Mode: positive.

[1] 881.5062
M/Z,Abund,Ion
105.0722,15,
109.1012,19,C8H13+
182.9005,15,
282.9678,20,
283.0191,100,
286.9904,17,
420.7946,13,
526.6834,15,
540.0630,14,
600.5059,20,
601.5062,16,
612.7850,13,
613.7708,13,
621.4878,21,
622.4807,19,
878.9146,14,
879.5068,18,
881.5099,18,
-> Tentatively the lipid PI 36:4 (C45H79O13P, [M+Na]+). This scan alone may not settle the call. RT 812 s.

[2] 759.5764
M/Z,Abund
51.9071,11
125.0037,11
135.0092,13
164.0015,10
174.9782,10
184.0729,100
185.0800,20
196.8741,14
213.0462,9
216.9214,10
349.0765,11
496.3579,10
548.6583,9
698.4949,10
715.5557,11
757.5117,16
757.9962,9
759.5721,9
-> Tentatively the lipid PC 34:2 (C42H80NO8P, [M+H]+). The selected precursor is its M+1 isotope peak. RT 814 s.

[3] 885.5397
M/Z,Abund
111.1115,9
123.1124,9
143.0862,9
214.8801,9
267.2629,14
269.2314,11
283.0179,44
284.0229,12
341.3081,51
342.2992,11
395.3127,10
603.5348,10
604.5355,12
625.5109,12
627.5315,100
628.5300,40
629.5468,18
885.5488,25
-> Formula: undetermined. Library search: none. RT 744 s.

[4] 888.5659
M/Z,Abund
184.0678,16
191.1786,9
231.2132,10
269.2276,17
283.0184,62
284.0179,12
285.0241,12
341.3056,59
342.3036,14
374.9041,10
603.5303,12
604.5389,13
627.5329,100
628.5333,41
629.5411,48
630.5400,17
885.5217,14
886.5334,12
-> Tentatively the lipid PI 36:1 (C45H85O13P, [M+Na]+). The selected precursor is its M+1 isotope peak. RT 771 s.

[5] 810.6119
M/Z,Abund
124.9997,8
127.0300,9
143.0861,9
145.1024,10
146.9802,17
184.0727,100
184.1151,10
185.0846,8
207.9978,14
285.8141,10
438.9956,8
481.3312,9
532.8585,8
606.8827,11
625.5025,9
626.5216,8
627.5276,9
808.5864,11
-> Formula: undetermined. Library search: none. RT 754 s.

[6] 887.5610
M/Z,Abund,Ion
119.0853,8,C9H11+
149.1264,7,
175.1525,8,
176.1147,7,
203.1763,10,
267.2664,8,C18H35O+
283.0180,52,
284.0226,10,
341.3045,26,C21H41O3+
342.2996,11,
603.5163,14,C35H71O7+
604.5337,18,
625.5114,7,
627.5355,100,C41H71O4+
628.5458,19,
629.5475,33,C41H73O4+
630.5588,9,
885.5434,13,
-> Likely formula C47H83O13P ([M+H]+, ion C47H84O13P+). Likely class: Glycerophospholipids. RT 778 s.

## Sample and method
Sample origin: Mus musculus
Instrument: maXis
Preparation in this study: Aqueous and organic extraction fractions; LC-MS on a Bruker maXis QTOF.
Run details: extract: aqueous
Data set: Mouse dataset
MassIVE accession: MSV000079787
